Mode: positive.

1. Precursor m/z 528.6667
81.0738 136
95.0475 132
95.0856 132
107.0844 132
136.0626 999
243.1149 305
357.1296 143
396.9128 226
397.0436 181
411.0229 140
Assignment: Fragments with one fitting formula: 95.0856 C7H11+. No formula scored well. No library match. tR 28.6 min.

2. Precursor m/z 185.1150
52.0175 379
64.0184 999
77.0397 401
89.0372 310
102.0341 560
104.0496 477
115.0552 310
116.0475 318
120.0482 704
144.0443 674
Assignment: No formula scored well. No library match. tR 28.9 min.

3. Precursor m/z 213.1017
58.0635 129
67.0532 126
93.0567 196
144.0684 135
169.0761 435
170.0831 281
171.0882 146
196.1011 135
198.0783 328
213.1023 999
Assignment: Ion C13H13N2O+, likely [M+H]+ of C13H12N2O; structure open. tR 28.9 min.

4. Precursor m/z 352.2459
61.0101 169
81.0182 999 = CH5O4+
90.9762 127
113.0768 135
136.0734 141 = C6H11NNaO+
137.0841 180 = C8H11NO+•
153.0148 104
165.1143 132 = C10H15NO+•
194.1163 256 = C9H17NNaO2+ (C9H18O2 lost)
194.9068 93
Assignment: Tentative composition C18H35NNaO4+. (p = 0.62). tR 29.3 min.
Ranked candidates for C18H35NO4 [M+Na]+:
  CCCCCCCCC1OOC(CCCCCCCC(N)=O)O1 (in silico) (0.14)
  none of these (0.86)

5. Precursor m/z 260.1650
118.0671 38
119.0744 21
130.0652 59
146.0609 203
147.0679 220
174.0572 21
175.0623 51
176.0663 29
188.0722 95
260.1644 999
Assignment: Fragments with one fitting formula: 130.0652 C9H8N+. No formula scored well. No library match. tR 29.4 min.

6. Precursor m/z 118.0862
58.0610 137
72.0800 999 = C4H10N+ (CH2O2 lost)
72.8253 54
90.9869 83
96.5125 122
Assignment: The ion is C5H12NO2+. (p = 1.00). tR 29.5 min.

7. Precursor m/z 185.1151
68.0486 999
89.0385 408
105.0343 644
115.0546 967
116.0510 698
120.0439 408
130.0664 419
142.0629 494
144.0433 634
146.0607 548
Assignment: No formula scored well. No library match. tR 29.5 min.

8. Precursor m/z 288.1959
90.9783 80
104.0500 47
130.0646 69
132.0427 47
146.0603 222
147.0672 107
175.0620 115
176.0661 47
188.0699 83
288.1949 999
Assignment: Tentative composition C18H26NO2+. The call may need more than this one scan. tR 30.0 min.

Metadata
Source: Pseudomonas aeruginosa
MS platform: timsTOF Pro
Material: bacterial cell pellet
Time: grown to OD600 about 2
Medium: LB medium
Strain: isolate MHH17704
Extract: methanol
Method: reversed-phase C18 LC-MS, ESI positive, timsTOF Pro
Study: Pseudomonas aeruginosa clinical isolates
Keywords: Pseudomonas aeruginosa
